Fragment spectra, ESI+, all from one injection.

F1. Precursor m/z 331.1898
145.065,9 = C10H9O+ loss of C10H18O3
157.066,5 = C11H9O+ loss of C9H18O3
157.101,4
159.081,13 = C11H11O+ loss of C9H16O3
171.081,19 = C12H11O+ loss of C8H16O3
185.096,4 = C13H13O+ loss of C7H14O3
188.084,8
203.107,100 = C13H15O2+ loss of C7H12O2
204.109,15
215.107,16 = C14H15O2+ loss of C6H12O2
227.142,6 = C16H19O+ loss of C4H8O3
229.120,7
267.175,7 = C19H23O+ loss of CH2O2 + H2O
331.190,16 = C20H27O4+ (precursor)
Interpretation: Tentatively 15-Hydroxy-7-oxodehydroabietic acid, CC(C)(O)c1ccc2c(c1)C(=O)CC1C(C)(C(=O)O)CCCC21C (C20H26O4, [M+H]+). Likely class: Prenol lipids. (p = 0.60). tR 274 s.
Ranked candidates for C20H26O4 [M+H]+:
  15-Hydroxy-7-oxodehydroabietic acid, CC(C)(O)c1ccc2c(c1)C(=O)CC1C(C)(C(=O)O)CCCC21C (0.60)
  none of these (0.40)

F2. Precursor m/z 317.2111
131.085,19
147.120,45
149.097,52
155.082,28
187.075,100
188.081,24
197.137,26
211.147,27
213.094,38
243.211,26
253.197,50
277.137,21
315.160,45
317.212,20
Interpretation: Best ion formula, uncertain: C20H29O3+. tR 281 s.

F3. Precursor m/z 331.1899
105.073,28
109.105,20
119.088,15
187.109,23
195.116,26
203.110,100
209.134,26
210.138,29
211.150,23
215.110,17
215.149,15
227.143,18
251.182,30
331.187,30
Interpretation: Ion C20H27O4+, likely [M+H]+ of C20H26O4; structure open. Much of the strong signal is not assigned to this ion. tR 285 s.

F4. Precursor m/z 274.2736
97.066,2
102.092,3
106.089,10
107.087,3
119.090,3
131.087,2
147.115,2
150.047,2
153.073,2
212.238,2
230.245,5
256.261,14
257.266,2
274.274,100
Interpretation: Best ion formula, uncertain: C16H36NO2+. tR 295 s.

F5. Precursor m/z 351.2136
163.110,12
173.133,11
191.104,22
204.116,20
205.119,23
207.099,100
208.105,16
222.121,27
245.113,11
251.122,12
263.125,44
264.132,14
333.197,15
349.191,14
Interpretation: Small ions: 173.133 C13H17+. tR 309 s.

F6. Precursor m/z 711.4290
205.120,7 = C11H18NaO2+
207.099,79 = C10H16NaO3+
208.103,8
221.115,23 = C11H18NaO3+
222.118,4
333.203,24 = C18H30NaO4+
334.206,4
367.208,100
368.211,19
369.213,3
Interpretation: Best ion formula, uncertain: C36H64NaO12+. (p = 0.63). tR 316 s.

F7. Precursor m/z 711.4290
205.120,7 = C11H18NaO2+
207.099,95 = C10H16NaO3+
208.103,12
221.115,23 = C11H18NaO3+
279.119,7 = C13H20NaO5+
333.202,30
334.207,5
367.208,100
368.211,20
Interpretation: Best ion formula, uncertain: C36H64NaO12+. (p = 0.63). tR 317 s.

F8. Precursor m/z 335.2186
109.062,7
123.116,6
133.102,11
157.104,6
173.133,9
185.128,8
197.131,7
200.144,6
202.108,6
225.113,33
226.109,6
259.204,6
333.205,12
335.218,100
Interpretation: Best ion formula, uncertain: C18H32NaO4+. tR 317 s.

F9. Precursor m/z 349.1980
207.097,5
208.097,3
233.111,3
247.092,5
261.109,100 = C13H18NaO4+ loss of C5H12O
262.112,11
263.124,12
264.131,3
349.195,4
Interpretation: Best ion formula, uncertain: C18H30NaO5+. This ion alone may not settle the call. (p = 0.80). tR 320 s.

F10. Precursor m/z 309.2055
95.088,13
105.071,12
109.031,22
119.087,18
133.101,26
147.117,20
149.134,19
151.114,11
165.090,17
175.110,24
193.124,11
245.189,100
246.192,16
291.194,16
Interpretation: Ion formula C18H29O4+; adduct and structure open. A better scan would help confirm this. tR 328 s.

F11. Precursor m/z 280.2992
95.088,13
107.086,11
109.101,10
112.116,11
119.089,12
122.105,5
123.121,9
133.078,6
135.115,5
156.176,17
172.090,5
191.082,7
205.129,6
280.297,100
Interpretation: Small ions: 156.176 C10H22N+, 109.101 C8H13+. tR 345 s.

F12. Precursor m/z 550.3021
120.081,26 = C8H10N+
134.059,13
146.060,9 = C9H8NO+
160.076,100 = C10H10NO+
161.079,11
170.059,15 = C9H6N4+•
177.102,12 = C10H13N2O+
188.071,68 = C11H10NO2+
205.097,20 = C11H13N2O2+
219.148,37
245.094,11 = C13H13N2O3+
247.144,14 = C14H19N2O2+
299.137,8 = C12H19N4O5+
316.167,11 = C17H22N3O3+
Interpretation: Ion C30H40N5O5+, likely [M+H]+ of C30H39N5O5; structure open. (p = 0.81). tR 348 s.

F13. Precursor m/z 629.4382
207.097,11
247.131,5 = C13H20NaO3+
317.208,100 = C18H30NaO3+
318.212,21
335.218,4
351.183,3
Interpretation: Best ion formula, uncertain: C36H62NaO7+. This ion alone may not settle the call. (p = 0.74). tR 373 s.

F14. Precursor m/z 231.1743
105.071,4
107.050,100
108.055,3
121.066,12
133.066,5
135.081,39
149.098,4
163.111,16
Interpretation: Best ion formula, uncertain: C16H23O+. tR 376 s.

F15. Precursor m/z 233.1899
105.071,9
107.050,100 = C7H7O+ loss of C9H18
108.056,14
109.060,5
112.035,5
121.066,13
133.058,5
135.081,53 = C9H11O+ loss of C7H14
136.084,6
149.102,5
158.082,5
163.088,5
163.111,8 = C11H15O+ loss of C5H10
179.108,5
Interpretation: Best ion formula, uncertain: C16H25O+. A better scan would help confirm this. (p = 0.84). tR 379 s.

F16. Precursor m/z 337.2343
97.972,3
109.102,6
131.090,5
147.113,5
168.138,6
202.105,4
207.058,3
212.166,6
235.130,100 = C12H20NaO3+ loss of C6H14O
236.136,15
261.222,4
278.246,10
296.255,14
297.261,12
Interpretation: Tentatively Dibutyl sebacate, CCCCOC(=O)CCCCCCCCC(=O)OCCCC (C18H34O4, [M+Na]+). A better scan would help confirm this. (p = 0.54). tR 384 s.
Ranked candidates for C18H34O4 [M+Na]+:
  Dibutyl sebacate, CCCCOC(=O)CCCCCCCCC(=O)OCCCC (0.54)
  none of these (0.46)

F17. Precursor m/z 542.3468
107.086,22 = C8H11+
131.086,24 = C10H11+
145.102,22 = C11H13+
149.134,30
155.085,28 = C12H11+
157.102,30 = C12H13+
173.097,100 = C12H13O+
187.113,34
191.107,50 = C12H15O2+
197.133,27 = C15H17+
249.162,32
267.181,29 = C12H27O6+
455.078,29
499.104,32
Interpretation: Best ion formula, uncertain: C32H48NO6+. A better scan would help confirm this. (p = 0.80). tR 395 s.

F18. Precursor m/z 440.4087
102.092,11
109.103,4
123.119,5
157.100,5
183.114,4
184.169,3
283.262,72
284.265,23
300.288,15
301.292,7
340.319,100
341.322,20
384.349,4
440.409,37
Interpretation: Ion formula C27H54NO3+; adduct and structure open. A better scan would help confirm this. tR 401 s.

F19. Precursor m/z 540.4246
102.093,10
123.117,13 = C9H15+
283.262,42
284.268,9
300.289,4
340.320,100 = C21H42NO2+
341.324,19
366.333,5
537.616,5
540.425,11 = C31H58NO6+ (precursor)
Interpretation: Best ion formula, uncertain: C31H58NO6+. A better scan would help confirm this. (p = 0.81). tR 407 s.

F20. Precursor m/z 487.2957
157.104,3
175.114,4
263.046,50 = C13H12O4P+
264.045,11
319.109,100 = C17H20O4P+ loss of C12H24
320.111,20
375.170,86
376.175,28
377.174,6
431.231,10
Interpretation: Ion C29H44O4P+, likely [M+H]+ of C29H43O4P; structure open. A better scan would help confirm this. (p = 0.77). tR 410 s.
Ranked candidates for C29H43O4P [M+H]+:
  CC(C)(C)c1cc2c(c(C(C)(C)C)c1)OP(=O)(O)Oc1c(cc(C(C)(C)C)cc1C(C)(C)C)C2 (0.17)
  none of these (0.83)

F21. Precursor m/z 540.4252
102.094,9
123.119,16
140.069,6
184.074,7
203.108,7 = C13H15O2+
283.262,57 = C18H35O2+
284.270,13
284.340,6
300.293,14
340.322,100 = C21H42NO2+
341.324,32
366.336,8 = C23H44NO2+ loss of C8H14O4
537.614,53
538.621,14
Interpretation: Best ion formula, uncertain: C31H58NO6+. A better scan would help confirm this. (p = 0.82). tR 410 s.

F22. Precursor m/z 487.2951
109.100,6
175.116,9
263.046,73 = C13H12O4P+
264.052,7
284.332,6
319.110,100 = C17H20O4P+ loss of C12H24
320.113,22
337.128,6
375.170,100
376.176,38
377.172,7
394.179,7
431.234,14 = C25H36O4P+ loss of C4H8
432.233,7
Interpretation: Ion C29H44O4P+, likely [M+H]+ of C29H43O4P; structure open. A better scan would help confirm this. (p = 0.77). tR 411 s.
Ranked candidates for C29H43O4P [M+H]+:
  CC(C)(C)c1cc2c(c(C(C)(C)C)c1)OP(=O)(O)Oc1c(cc(C(C)(C)C)cc1C(C)(C)C)C2 (0.17)
  none of these (0.83)

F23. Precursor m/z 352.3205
95.087,58
107.087,43
109.102,41 = C8H13+
121.102,15 = C9H13+
128.144,17 = C8H18N+
133.102,19 = C10H13+
135.117,19 = C10H15+
142.160,100 = C9H20N+
149.132,19
175.150,18
177.169,19
210.185,83 = C13H24NO+ loss of C9H18O
224.201,31 = C14H26NO+ loss of C8H16O
336.362,19
Interpretation: Best ion formula, uncertain: C22H42NO2+. A better scan would help confirm this. (p = 0.81). tR 418 s.

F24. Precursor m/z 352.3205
95.087,31
107.084,12
109.101,28 = C8H13+
123.117,11 = C9H15+
133.101,20 = C10H13+
135.118,12
142.160,100 = C9H20N+
143.168,11
147.117,19 = C11H15+
157.179,13
175.149,10 = C13H19+ loss of C9H23NO2
177.165,15 = C13H21+ loss of C9H21NO2
210.187,74 = C13H24NO+ loss of C9H18O
211.191,11
Interpretation: Best ion formula, uncertain: C22H42NO2+. A better scan would help confirm this. (p = 0.81). tR 419 s.

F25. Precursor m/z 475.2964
251.047,100 = C12H12O4P+
252.050,10
307.109,89 = C16H20O4P+ loss of C12H24
308.110,15
363.171,59 = C20H28O4P+ loss of C8H16
364.173,11
Interpretation: Ion C28H44O4P+, likely [M+H]+ of C28H43O4P; structure open. Likely class: Organic phosphoric acids and derivatives. (p = 0.90). tR 425 s.
Ranked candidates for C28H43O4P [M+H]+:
  bis(2,4-ditert-butylphenyl) hydrogen phosphate, CC(C)(C)c1ccc(OP(=O)(O)Oc2ccc(C(C)(C)C)cc2C(C)(C)C)c(C(C)(C)C)c1 (0.30)
  bis(2,6-ditert-butylphenyl) hydrogen phosphate, CC(C)(C)c1cccc(C(C)(C)C)c1OP(=O)(O)Oc1c(C(C)(C)C)cccc1C(C)(C)C (0.07)
  CC(C)(C)CC(C)(C)c1ccc(OP(=O)(O)Oc2ccc(C(C)(C)CC(C)(C)C)cc2)cc1 (0.04)
  bis(3,5-ditert-butylphenyl) hydrogen phosphate, CC(C)(C)c1cc(OP(=O)(O)Oc2cc(C(C)(C)C)cc(C(C)(C)C)c2)cc(C(C)(C)C)c1 (0.03)
  none of these (0.56)

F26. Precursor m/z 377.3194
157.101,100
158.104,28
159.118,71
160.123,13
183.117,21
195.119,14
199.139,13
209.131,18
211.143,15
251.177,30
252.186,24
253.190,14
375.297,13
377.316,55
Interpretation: Small ions: 157.101 C12H13+. tR 432 s.

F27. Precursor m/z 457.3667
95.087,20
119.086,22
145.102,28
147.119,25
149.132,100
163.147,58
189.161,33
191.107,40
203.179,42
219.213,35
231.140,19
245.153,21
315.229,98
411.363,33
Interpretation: Ion formula C30H49O3+; adduct and structure open. A better scan would help confirm this. tR 436 s.

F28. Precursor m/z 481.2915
325.217,2
355.224,63 = C21H32NaO3+ loss of C7H10O2
356.231,13 = C21H33NaO3+•
373.234,2
481.291,100 = C28H42NaO5+ (precursor)
Interpretation: Ion C28H42NaO5+, likely [M+Na]+ of C28H42O5; structure open. (p = 0.78). tR 440 s.
Ranked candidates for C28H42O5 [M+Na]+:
  Chaxine B, CC(C)C(C)C=CC(C)C1CCC2C(=CC(=O)OC3(C)CCC(O)CC3=O)C(=O)CCC21C (0.30)
  CC(C)C(C)C=CC(C)C1CCC2C(=CC(=O)OC3CCC(C)(O)C(=O)C3)C(=O)CCC21C (0.03)
  none of these (0.67)

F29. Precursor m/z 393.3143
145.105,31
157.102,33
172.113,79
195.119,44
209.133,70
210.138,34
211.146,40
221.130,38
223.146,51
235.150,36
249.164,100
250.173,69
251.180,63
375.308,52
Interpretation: Best ion formula, uncertain: C28H41O+. This ion alone may not settle the call. tR 441 s.

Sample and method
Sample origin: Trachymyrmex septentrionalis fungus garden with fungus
MS platform: maXis
Method: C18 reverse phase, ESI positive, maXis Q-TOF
Strain: JKS1884
Material: fungus garden
Extract: dichloromethane-methanol 2:1
Project: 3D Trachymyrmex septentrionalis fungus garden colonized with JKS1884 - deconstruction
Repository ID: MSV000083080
